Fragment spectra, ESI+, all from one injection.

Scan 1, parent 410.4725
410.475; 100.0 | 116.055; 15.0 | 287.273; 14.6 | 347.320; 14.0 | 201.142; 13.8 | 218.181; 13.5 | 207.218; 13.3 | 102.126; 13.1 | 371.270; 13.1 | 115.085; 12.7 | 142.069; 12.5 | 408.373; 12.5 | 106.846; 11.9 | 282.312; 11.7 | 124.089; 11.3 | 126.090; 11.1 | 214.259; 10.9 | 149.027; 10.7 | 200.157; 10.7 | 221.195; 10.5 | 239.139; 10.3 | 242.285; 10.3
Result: Ion formula probably C28H60N+. Retention 681 s.

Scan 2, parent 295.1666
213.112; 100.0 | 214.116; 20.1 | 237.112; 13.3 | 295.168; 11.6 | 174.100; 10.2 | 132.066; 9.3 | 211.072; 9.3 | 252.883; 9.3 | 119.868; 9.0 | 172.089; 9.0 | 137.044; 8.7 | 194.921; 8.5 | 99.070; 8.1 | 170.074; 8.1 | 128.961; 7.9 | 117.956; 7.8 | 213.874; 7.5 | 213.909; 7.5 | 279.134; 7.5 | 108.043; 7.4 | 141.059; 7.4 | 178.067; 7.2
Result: Ranked ion formulas (unconfirmed): C15H23N2O4+ 0.33. By mass alone: 132.066 C5H10NO3+. Retention 802 s.

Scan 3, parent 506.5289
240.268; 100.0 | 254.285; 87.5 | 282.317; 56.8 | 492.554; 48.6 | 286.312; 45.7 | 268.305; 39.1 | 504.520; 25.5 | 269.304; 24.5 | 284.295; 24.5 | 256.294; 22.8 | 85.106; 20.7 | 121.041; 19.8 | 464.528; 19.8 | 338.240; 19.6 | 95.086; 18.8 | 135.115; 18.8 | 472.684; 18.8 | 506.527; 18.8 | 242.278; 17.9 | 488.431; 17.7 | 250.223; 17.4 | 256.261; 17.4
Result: Ion formula probably C34H68NO+. Some main peaks are unassigned, so the spectrum may be mixed. Retention 648 s.

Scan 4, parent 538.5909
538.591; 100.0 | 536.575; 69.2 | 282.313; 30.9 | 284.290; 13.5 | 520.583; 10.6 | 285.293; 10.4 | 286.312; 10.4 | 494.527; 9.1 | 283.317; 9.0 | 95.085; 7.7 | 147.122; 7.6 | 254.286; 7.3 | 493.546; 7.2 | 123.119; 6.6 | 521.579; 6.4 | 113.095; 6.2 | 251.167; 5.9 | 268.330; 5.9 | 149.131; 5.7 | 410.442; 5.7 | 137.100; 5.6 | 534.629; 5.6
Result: Ion formula probably C36H76NO+. Retention 722 s.

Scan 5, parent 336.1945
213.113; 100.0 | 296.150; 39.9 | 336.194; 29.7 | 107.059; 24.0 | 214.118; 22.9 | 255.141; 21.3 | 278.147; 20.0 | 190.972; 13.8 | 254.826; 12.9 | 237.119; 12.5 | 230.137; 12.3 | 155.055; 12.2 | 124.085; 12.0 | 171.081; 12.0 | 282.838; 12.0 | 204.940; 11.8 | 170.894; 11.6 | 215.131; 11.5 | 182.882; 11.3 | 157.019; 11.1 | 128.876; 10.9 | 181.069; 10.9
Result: Ion formula probably C18H22N7+. This scan alone may not settle the call. Some main peaks are unassigned, so the spectrum may be mixed. Retention 797 s.

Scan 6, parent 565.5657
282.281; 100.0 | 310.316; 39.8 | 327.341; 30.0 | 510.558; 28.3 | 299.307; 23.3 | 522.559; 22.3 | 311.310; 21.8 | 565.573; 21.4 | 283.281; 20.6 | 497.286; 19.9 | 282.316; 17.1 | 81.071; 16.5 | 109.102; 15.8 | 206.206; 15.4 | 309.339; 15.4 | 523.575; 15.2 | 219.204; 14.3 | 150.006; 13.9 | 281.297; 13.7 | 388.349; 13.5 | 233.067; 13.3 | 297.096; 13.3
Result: Precursor loses HNCO to 522.559. By mass alone: 109.102 C8H13+. Retention 667 s.

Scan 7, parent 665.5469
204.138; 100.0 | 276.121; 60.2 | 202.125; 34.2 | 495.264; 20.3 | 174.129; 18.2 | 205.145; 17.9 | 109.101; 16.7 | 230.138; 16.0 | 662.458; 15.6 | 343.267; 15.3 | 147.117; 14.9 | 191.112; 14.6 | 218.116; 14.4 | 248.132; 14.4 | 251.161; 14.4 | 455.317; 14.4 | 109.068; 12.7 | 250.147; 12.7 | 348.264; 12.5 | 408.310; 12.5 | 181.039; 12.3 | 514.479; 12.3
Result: By mass alone: 147.117 C11H15+, 109.101 C8H13+. Retention 725 s.

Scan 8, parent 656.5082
225.075; 100.0 [C11H13O5+] | 243.087; 24.5 [C11H15O6+] | 207.066; 24.4 [C11H11O4+] | 264.120; 10.2 | 161.057; 10.0 | 226.079; 10.0 | 179.071; 9.0 [C10H11O3+] | 244.089; 8.3 | 355.208; 7.9 [C19H31O6+] | 133.066; 7.7 [C9H9O+] | 189.052; 7.0 | 282.131; 6.7 [C14H20NO5+] | 308.353; 5.6 | 339.667; 5.5 | 546.378; 5.3 | 467.333; 5.1 [C27H47O6+ (loss of C10H23NO2)] | 507.488; 5.0 | 306.238; 4.8 | 48.930; 4.5 | 133.086; 4.5 | 296.134; 4.2 [C11H22NO8+] | 416.274; 4.2
Result: C37H70NO8+; most likely C37H66O8 as [M+NH4]+. No structure assigned. This scan alone may not settle the call. Estimated probability 0.74. Retention 705 s.

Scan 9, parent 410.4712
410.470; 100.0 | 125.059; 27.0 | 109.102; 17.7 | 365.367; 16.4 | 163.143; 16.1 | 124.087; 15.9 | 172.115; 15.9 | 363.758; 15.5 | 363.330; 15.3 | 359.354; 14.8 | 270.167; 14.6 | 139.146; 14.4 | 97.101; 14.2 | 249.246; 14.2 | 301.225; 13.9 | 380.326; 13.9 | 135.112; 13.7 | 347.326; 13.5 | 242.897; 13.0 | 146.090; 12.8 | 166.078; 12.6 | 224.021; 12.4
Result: Ion formula probably C28H60N+. This scan alone may not settle the call. Some main peaks are unassigned, so the spectrum may be mixed. Retention 649 s.

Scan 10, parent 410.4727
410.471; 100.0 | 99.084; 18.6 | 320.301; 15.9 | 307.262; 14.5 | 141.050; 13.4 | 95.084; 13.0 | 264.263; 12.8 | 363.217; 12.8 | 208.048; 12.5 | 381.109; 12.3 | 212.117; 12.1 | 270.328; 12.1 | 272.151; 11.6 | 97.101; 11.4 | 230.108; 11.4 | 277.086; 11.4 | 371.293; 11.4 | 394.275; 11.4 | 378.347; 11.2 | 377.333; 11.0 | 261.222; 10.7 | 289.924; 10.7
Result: Ion formula probably C28H60N+. This scan alone may not settle the call. Some main peaks are unassigned, so the spectrum may be mixed. Retention 758 s.

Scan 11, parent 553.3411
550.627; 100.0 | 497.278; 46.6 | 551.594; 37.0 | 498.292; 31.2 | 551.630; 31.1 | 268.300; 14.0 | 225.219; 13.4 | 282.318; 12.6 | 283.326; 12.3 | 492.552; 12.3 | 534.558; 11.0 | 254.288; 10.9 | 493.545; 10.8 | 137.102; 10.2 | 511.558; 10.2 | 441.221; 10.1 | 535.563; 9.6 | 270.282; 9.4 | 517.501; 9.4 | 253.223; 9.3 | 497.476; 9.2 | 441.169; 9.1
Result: Precursor loses C4H8 to 497.278. Retention 647 s.

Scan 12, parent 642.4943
209.084; 100.0 [C14H11NO+•] | 253.071; 54.2 [C12H13O6+] | 207.067; 29.9 [C14H9NO+•] | 254.075; 29.0 | 309.136; 27.5 | 191.067; 24.9 | 181.052; 19.6 [C12H7NO+•] | 202.071; 13.5 [C8H12NO5+] | 309.192; 13.1 [C14H29O7+] | 192.812; 12.5 | 253.128; 12.4 [C10H21O7+] | 192.067; 12.2 | 377.257; 12.2 | 398.313; 11.4 | 133.066; 11.3 | 124.087; 11.1 | 206.152; 10.5 | 258.281; 10.5 [C16H36NO+] | 235.059; 10.3 [C12H11O5+] | 527.854; 10.3 | 591.368; 10.3 | 195.140; 10.2
Result: Ion formula probably C36H68NO8+. This scan alone may not settle the call. Estimated probability 0.77. Retention 681 s.

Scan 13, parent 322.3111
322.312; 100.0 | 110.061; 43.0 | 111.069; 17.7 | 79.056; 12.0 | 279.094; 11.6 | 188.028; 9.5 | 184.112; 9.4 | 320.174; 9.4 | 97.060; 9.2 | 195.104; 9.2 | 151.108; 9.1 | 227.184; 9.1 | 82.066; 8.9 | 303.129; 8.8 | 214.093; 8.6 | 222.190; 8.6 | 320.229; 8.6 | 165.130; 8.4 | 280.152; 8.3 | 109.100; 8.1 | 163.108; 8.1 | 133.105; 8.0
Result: Ranked ion formulas (unconfirmed): C21H40NO+ 0.09. By mass alone: 110.061 C6H8NO+, 82.066 C5H8N+. Retention 670 s.

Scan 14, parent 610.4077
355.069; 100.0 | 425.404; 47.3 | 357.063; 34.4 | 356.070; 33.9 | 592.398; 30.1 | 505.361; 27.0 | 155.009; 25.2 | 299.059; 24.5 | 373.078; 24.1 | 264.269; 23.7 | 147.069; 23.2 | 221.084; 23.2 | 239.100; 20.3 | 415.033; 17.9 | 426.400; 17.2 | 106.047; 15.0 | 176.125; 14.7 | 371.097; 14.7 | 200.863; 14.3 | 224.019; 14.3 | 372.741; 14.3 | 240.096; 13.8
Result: Ion formula probably C30H61NO9P+. Some main peaks are unassigned, so the spectrum may be mixed. Retention 792 s.

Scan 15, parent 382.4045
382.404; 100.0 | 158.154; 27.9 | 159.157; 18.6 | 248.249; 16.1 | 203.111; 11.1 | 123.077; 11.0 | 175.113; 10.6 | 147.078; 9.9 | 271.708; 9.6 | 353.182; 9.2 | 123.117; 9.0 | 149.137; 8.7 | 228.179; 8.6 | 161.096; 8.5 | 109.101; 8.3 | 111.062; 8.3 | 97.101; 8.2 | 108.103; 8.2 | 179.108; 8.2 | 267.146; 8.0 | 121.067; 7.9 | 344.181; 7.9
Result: Ion formula probably C25H52NO+. Retention 674 s.

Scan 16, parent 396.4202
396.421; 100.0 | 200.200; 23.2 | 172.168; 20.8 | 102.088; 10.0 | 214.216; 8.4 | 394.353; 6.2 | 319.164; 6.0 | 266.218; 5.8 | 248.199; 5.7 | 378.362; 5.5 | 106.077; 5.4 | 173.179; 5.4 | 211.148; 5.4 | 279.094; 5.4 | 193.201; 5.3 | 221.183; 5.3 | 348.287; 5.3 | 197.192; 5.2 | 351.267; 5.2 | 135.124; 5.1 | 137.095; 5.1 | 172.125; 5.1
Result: Ion formula probably C26H54NO+. Retention 692 s.

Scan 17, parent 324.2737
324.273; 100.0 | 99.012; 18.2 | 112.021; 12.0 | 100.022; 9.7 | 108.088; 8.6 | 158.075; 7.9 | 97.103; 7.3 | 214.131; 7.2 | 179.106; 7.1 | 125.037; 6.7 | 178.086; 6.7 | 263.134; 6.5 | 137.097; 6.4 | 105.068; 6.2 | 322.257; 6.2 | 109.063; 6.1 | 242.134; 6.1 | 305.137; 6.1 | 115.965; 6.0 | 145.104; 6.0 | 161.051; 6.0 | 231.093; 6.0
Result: Ranked ion formulas (unconfirmed): C20H38NS+ 0.11. Retention 687 s.

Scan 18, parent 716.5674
264.268; 100.0 [C18H34N+] | 518.494; 59.5 [C34H64NO2+ (loss of C6H14O7)] | 536.503; 52.5 [C34H66NO3+ (loss of C6H12O6)] | 520.507; 39.4 [C34H66NO2+ (loss of C6H12O7)] | 537.499; 34.1 [C38H65O+ (loss of C2H13NO8)] | 506.492; 33.4 [C33H64NO2+] | 507.491; 20.6 [C37H63+] | 252.268; 19.8 [C17H34N+] | 519.493; 18.7 [C38H63+ (loss of C2H15NO9)] | 265.271; 17.9 | 272.258; 15.8 [C16H34NO2+] | 282.277; 15.8 [C18H36NO+] | 124.122; 13.8 | 698.565; 11.4 | 266.303; 10.4 | 227.126; 10.2 [C12H19O4+] | 89.054; 10.1 | 247.242; 10.1 [C18H31+] | 306.283; 10.1 | 522.882; 10.1 | 264.321; 9.9 | 247.282; 9.5
Result: C40H78NO9+; most likely C40H77NO9 as [M+H]+. No structure assigned. Likely class: Sphingolipids. Estimated probability 0.95. Retention 649 s.

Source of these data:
Instrument: maXis
This injection: run type: medium control
Project: Bicarbonate and Pseudomonas 3D
Keywords: 3D Microbial culture
